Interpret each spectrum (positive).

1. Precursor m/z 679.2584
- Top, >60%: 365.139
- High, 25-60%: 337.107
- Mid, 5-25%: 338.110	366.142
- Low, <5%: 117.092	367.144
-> Tentative formulas, best first: C33H43O15+, score 0.35; C31H44NaO15+, score 0.10. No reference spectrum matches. Elutes at 9.0 min.

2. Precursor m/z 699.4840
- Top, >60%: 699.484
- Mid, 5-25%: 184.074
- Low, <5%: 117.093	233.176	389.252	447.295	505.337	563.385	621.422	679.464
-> Ion formula probably C38H69NO8P+. The selected precursor is its M+1 isotope peak. Elutes at 9.0 min.

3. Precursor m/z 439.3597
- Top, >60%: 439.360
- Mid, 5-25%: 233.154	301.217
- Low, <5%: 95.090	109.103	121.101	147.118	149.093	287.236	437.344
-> Ion formula probably C30H47O2+. Estimated probability 0.74. Elutes at 9.1 min.
Assigned peaks: 121.101 C9H13+; 147.118 C11H15+; 233.154 C15H21O2+; 287.236 C20H31O+; 301.217 C20H29O2+; 439.360 C30H47O2+ precursor

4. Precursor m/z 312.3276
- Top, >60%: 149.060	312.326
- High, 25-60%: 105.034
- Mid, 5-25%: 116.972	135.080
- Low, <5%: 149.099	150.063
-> Composition C20H42NO+; not identified further. This scan alone may not settle the call. Much of the strong signal is not assigned to this ion. Elutes at 9.1 min.

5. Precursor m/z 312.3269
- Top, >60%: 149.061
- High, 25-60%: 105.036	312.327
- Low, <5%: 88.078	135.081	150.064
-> Ion formula probably C20H42NO+. This scan alone may not settle the call. Much of the strong signal is not assigned to this ion. Elutes at 9.1 min.

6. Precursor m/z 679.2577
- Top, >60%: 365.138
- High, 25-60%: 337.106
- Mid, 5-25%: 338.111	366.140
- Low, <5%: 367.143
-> Tentative formulas, best first: C33H43O15+, score 0.29. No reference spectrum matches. Elutes at 9.2 min.

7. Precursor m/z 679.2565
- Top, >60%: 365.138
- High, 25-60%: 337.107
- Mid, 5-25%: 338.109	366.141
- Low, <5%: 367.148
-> Tentative formulas, best first: C33H43O15+, score 0.26. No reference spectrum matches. Elutes at 9.2 min.

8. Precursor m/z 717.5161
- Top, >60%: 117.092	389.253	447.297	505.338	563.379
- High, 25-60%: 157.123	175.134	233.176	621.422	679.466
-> Small ions: 157.123 C9H17O2+. Formula: undetermined. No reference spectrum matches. Elutes at 9.2 min.

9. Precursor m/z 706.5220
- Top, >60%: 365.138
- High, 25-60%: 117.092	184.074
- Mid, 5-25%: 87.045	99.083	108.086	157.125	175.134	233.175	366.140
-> Small ions: 87.045 C4H7O2+. Formula: undetermined. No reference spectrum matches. Elutes at 9.2 min.

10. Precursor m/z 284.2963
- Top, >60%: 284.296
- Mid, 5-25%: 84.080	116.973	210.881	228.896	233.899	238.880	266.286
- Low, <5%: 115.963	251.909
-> Likely formula C18H37NO ([M+H]+, ion C18H38NO+). Elutes at 9.3 min.

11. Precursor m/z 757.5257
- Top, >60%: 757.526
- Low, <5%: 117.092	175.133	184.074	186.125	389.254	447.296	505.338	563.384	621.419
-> Ion formula probably C42H75N2NaO6P+. This ion alone may not settle the call. Estimated probability 0.87. Elutes at 9.4 min.
Assigned peaks: 117.092 C6H13O2+; 175.133 C9H19O3+; 757.526 C42H75N2NaO6P+ precursor

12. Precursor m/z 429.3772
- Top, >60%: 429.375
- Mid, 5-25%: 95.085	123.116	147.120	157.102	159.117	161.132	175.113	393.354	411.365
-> Ion formula probably C29H49O2+. Estimated probability 0.57. Elutes at 9.4 min.
Assigned peaks: 95.085 C7H11+; 123.116 C9H15+; 157.102 C12H13+; 159.117 C12H15+; 161.132 C12H17+; 393.354 C29H45+ loss of 2 H2O; 411.365 C29H47O+ loss of H2O; 429.375 C29H49O2+ precursor

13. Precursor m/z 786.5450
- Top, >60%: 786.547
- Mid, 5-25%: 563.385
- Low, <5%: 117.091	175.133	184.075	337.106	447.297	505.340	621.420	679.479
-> Likely the lipid PC O-36:6 (C44H78NO7P, [M+Na]+). This ion alone may not settle the call. Estimated probability 0.72. Elutes at 9.6 min.
Assigned peaks: 117.091 C6H13O2+; 175.133 C9H19O3+; 184.075 C12H10NO+

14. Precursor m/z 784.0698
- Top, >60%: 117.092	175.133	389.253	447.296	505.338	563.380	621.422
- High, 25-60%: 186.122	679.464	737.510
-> Small ions: 117.092 C6H13O2+. Formula: undetermined. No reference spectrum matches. Elutes at 9.6 min.

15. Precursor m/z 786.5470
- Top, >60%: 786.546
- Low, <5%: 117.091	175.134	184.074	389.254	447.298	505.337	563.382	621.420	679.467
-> A weak lead: PC O-36:6, C44H78NO7P, [M+Na]+. This ion alone may not settle the call. Estimated probability 0.66. Elutes at 9.7 min.
Assigned peaks: 117.091 C6H13O2+; 786.546 C44H78NNaO7P+ precursor

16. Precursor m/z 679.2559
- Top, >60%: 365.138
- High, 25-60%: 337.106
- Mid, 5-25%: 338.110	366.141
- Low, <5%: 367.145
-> Tentative formulas, best first: C33H43O15+, score 0.20; C40H39O10+, score 0.10; C31H44NaO15+, score 0.08. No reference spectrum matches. Elutes at 9.7 min.

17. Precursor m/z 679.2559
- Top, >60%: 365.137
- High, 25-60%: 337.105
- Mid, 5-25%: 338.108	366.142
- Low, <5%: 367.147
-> Tentative formulas, best first: C33H43O15+, score 0.17. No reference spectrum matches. Elutes at 10.3 min.

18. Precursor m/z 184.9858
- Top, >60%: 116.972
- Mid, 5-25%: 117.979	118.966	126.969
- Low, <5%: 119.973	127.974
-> Likely inorganic or metal-containing ion. Estimated probability 0.80. Elutes at 10.4 min.

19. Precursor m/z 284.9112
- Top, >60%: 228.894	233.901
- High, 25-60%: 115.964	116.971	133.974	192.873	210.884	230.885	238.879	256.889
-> Likely inorganic or metal-containing ion. Estimated probability 0.80. Elutes at 10.4 min.

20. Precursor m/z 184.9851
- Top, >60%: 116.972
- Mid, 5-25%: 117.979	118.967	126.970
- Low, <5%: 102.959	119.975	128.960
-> Likely inorganic or metal-containing ion. Estimated probability 0.80. Elutes at 10.6 min.

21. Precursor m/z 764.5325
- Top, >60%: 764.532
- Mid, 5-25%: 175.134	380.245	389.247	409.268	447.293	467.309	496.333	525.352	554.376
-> Formula: undetermined. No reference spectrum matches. Elutes at 10.8 min.

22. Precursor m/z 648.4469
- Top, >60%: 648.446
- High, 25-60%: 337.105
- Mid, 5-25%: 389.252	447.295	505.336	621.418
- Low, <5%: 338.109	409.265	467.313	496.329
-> Tentative formulas, best first: C37H62NO8+, score 0.27. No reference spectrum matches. Elutes at 10.9 min.

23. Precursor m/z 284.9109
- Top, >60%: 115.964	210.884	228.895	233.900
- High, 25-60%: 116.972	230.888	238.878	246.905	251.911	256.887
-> Likely inorganic or metal-containing ion. Estimated probability 0.80. Elutes at 10.9 min.

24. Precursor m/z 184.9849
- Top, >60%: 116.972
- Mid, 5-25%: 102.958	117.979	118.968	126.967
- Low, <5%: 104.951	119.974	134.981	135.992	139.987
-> Likely inorganic or metal-containing ion. Estimated probability 0.80. Elutes at 11.1 min.

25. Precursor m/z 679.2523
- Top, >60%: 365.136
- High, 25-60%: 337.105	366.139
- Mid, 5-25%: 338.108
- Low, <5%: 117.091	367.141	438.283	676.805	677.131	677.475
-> Tentative formulas, best first: C40H39O10+, score 0.24. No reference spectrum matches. Elutes at 11.3 min.

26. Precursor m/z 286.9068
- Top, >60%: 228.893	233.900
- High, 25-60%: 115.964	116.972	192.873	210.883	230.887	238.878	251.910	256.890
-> Likely inorganic or metal-containing ion. Estimated probability 0.80. Elutes at 11.3 min.

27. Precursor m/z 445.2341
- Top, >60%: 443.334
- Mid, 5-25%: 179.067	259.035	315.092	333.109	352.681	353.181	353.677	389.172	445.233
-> Ion formula probably C20H39NaO7P+. Much of the strong signal is not assigned to this ion. Elutes at 11.4 min.

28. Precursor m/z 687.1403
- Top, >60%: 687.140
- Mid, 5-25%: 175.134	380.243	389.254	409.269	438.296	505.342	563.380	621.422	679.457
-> Formula: undetermined. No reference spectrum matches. Elutes at 11.4 min.

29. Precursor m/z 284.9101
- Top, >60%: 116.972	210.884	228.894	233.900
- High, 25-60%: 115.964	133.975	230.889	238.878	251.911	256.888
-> Likely inorganic or metal-containing ion. Estimated probability 0.80. Elutes at 11.5 min.

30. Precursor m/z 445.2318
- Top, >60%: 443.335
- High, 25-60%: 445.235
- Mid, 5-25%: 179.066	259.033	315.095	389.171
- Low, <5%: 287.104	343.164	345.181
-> Ion formula probably C20H39NaO7P+. Much of the strong signal is not assigned to this ion. Elutes at 11.9 min.

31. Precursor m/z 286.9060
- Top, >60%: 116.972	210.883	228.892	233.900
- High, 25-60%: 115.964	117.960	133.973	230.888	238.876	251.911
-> Likely inorganic or metal-containing ion. Estimated probability 0.80. Elutes at 11.9 min.

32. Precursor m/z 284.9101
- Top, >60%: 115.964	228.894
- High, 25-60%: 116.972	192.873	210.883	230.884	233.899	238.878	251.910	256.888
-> Likely inorganic or metal-containing ion. Estimated probability 0.80. Elutes at 11.9 min.

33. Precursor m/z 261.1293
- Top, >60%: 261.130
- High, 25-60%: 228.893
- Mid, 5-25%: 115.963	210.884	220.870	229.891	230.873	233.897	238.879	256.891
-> Likely inorganic or metal-containing ion. Estimated probability 0.80. Elutes at 12.0 min.

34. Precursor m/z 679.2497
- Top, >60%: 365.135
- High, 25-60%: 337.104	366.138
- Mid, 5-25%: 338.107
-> Tentative formulas, best first: C29H43O18+, score 0.10. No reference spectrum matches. Elutes at 12.1 min.

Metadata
Organism or sample type: Homo sapiens
Acquired on: maXis
Preparation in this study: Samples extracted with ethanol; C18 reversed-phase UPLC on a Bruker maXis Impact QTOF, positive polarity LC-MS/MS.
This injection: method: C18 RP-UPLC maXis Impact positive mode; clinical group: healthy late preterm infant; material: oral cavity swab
